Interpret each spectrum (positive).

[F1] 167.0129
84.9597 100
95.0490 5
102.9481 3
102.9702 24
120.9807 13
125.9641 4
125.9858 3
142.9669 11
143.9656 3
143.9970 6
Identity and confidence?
Reads as inorganic or metal-containing ion. Estimated probability 0.80. Eluted at 332 s.

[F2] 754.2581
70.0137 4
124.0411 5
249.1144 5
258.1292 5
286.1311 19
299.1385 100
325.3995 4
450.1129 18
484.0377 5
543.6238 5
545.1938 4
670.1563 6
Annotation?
Tentative formulas, best first: C38H41N3NaO12+, score 0.35. Eluted at 329 s.

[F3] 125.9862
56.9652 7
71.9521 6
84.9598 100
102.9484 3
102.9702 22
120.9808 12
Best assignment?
Likely calcium adduct ion: CaC3H4NO2+. Estimated probability 0.65. Eluted at 321 s.

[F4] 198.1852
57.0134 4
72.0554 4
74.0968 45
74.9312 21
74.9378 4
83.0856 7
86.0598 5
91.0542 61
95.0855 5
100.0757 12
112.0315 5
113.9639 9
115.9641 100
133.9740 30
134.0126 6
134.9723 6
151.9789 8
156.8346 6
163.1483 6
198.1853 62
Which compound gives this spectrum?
Composition C12H24NO+; not identified further. This scan alone may not settle the call. Eluted at 330 s.

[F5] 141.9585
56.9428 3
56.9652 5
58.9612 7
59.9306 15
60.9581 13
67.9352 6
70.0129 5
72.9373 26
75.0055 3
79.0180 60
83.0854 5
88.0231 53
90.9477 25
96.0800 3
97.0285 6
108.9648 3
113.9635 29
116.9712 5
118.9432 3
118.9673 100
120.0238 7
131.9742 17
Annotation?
Reads as inorganic or metal-containing ion. Estimated probability 0.80. Eluted at 333 s.

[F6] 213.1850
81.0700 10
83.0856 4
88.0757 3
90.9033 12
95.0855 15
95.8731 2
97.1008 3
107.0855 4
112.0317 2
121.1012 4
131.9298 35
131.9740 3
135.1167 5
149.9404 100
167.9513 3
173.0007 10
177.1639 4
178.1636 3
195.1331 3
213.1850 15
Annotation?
Peaks explained: 135.1167 C10H15+, 95.0855 C7H11+, 81.0700 C6H9+. C13H25O2+; most likely C13H24O2 as [M+H]+. No structure assigned. Much of the strong signal is not assigned to this ion. Eluted at 322 s.

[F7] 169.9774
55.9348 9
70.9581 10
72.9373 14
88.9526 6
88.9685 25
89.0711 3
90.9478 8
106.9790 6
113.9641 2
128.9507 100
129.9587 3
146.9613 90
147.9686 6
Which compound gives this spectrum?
Reads as inorganic or metal-containing ion. Estimated probability 0.80. Eluted at 319 s.

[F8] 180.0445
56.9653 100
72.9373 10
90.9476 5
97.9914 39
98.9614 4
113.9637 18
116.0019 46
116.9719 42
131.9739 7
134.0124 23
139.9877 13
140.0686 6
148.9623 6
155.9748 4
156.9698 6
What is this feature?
Likely calcium adduct ion: CaC6H10N3O+. Estimated probability 0.94. Eluted at 328 s.

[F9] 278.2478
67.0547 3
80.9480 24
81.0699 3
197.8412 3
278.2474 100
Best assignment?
Best ion formula, uncertain: C18H32NO+. This scan alone may not settle the call. Eluted at 321 s.

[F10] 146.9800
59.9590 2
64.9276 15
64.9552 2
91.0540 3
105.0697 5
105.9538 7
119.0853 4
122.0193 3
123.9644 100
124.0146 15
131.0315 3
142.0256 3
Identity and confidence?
Reads as inorganic or metal-containing ion. This scan alone may not settle the call. Estimated probability 0.77. Eluted at 315 s.

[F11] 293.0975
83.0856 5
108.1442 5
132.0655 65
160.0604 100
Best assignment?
Peaks explained: 160.0604 C6H10NO4+, 132.0655 C5H10NO3+, 83.0856 C6H11+. Tentatively EDTA, O=C(O)CN(CCN(CC(=O)O)CC(=O)O)CC(=O)O (C10H16N2O8, [M+H]+). Estimated probability 0.58. Eluted at 316 s.
Possible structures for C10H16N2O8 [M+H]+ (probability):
- EDTA, O=C(O)CN(CCN(CC(=O)O)CC(=O)O)CC(=O)O 0.58
- O=COCN(CCN(CC(=O)O)CC(=O)O)COC=O 0.12
- EDDS, O=C(O)CC(NCCNC(CC(=O)O)C(=O)O)C(=O)O 0.06
- none of these 0.24

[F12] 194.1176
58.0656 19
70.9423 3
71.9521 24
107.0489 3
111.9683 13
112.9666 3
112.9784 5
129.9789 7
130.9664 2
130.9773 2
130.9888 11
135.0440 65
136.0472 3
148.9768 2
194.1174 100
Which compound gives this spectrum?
Precursor loses C3H9N to 135.0440. Peaks explained: 135.0440 C8H7O2+, 107.0489 C7H7O+, 58.0656 C3H8N+. C11H16NO2+; most likely C11H16NO2 as [M]+. No structure assigned. Estimated probability 0.81. Eluted at 313 s.
Possible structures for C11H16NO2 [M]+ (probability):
- (4-carboxyphenyl)methyl-trimethylazanium, C[N+](C)(C)Cc1ccc(C(=O)O)cc1 0.48
- (3-carboxyphenyl)methyl-trimethylazanium, C[N+](C)(C)Cc1cccc(C(=O)O)c1 0.03
- none of these 0.49

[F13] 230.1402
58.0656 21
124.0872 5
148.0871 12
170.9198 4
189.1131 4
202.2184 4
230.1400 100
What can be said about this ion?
Fragments: 189.1131 C10H13N4+, 148.0871 C8H10N3+, 124.0872 C6H10N3+, 58.0656 C3H8N+. Best ion formula, uncertain: C12H16N5+. Estimated probability 0.56. Eluted at 330 s.
Possible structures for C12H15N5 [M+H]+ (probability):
- Cc1cc(Nc2cc(C)nc(C)n2)nc(C)n1 0.45
- none of these 0.55

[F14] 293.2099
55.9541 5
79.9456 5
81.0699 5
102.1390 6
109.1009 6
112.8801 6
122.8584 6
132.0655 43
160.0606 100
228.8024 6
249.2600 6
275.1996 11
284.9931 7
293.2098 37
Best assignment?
Precursor loses H2O to 275.1996. Small ions: 109.1009 C8H13+, 81.0699 C6H9+. Eluted at 328 s.

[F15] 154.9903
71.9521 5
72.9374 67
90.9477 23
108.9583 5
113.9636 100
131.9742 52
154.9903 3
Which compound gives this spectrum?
Reads as inorganic or metal-containing ion. Estimated probability 0.80. Eluted at 324 s.

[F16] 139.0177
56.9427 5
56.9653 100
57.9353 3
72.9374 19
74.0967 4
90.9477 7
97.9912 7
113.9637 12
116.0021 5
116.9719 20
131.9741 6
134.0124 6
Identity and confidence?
Reads as inorganic or metal-containing ion. Estimated probability 0.80. Eluted at 333 s.

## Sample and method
Species: Homo sapiens
Mass spectrometer: Q Exactive
Preparation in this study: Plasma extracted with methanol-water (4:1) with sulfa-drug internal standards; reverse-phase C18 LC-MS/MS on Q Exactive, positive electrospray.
Run details: material: blood plasma; extract: methanol-water (4:1); clinical group: sleep deprivation; sampling clock time: 17:20; time: Visit1; method: C18 positive mode Q Exactive
Title: ONR Primary - Human-Plasma
